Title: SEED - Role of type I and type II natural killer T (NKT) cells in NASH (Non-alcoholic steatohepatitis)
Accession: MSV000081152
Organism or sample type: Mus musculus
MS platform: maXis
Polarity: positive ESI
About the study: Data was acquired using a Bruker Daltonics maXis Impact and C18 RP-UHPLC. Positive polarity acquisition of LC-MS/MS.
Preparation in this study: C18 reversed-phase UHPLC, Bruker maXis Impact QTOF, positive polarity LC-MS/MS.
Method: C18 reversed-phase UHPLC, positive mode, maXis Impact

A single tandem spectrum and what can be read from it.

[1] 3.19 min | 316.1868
173.1292|100 = C8H17N2O2+; 116.0723|92 = C5H10NO2+; 86.0979|56 = C5H12N+; 70.0671|38; 114.0659|32 = C4H8N3O+; 110.0730|30
129.1032|28 = C6H13N2O+; 84.0815|28 = C5H10N+; 136.0760|25 = C8H10NO+; 72.0824|24; 120.0817|17 = C8H10N+; 128.1066|17
130.0850|17; 171.1496|16 = C9H19N2O+; 229.1564|14 = C11H21N2O3+; 147.1113|14; 215.1391|13 = C10H19N2O3+; 201.1213|12
-> Tentatively Leu-Ser-Pro, CC(C)CC(N)C(=O)NC(CO)C(=O)N1CCCC1C(=O)O or a related isomer (C14H25N3O5, [M+H]+). (p = 0.51).
Chance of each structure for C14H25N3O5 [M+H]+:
- Ser-Leu-Pro, CC(C)CC(NC(=O)C(N)CO)C(=O)N1CCCC1C(=O)O, p=0.25
- Ser-Ile-Pro, CCC(C)C(NC(=O)C(N)CO)C(=O)N1CCCC1C(=O)O, p=0.15
- Thr-Val-Pro, CC(C)C(NC(=O)C(N)C(C)O)C(=O)N1CCCC1C(=O)O, p=0.07
- Leu-Ser-Pro, CC(C)CC(N)C(=O)NC(CO)C(=O)N1CCCC1C(=O)O, p=0.03
- something else, p=0.50
